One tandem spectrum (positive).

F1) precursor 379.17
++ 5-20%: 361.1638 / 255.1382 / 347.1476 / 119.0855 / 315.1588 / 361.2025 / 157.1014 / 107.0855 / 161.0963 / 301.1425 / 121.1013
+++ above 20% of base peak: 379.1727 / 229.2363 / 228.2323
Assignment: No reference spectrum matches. Formula: undetermined. Small ions: 157.1014 C12H13+, 121.1013 C9H13+, 119.0855 C9H11+, 107.0855 C8H11+. Retention time: 7.6 min.

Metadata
Source given for the study: environmental samples
Instrument: Q Exactive
Preparation in this study: Seawater dissolved organic matter extracted by solid phase extraction on PPL cartridges; analysed by LC-MS/MS on a Q Exactive.
Study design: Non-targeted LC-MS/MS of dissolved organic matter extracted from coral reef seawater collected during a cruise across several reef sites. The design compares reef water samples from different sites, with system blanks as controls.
Sample: material: coral reef seawater dissolved organic matter; setting: coral reef; extract: PPL solid phase extraction
Dataset: Coral Reef DOM - HRAMP
Keywords: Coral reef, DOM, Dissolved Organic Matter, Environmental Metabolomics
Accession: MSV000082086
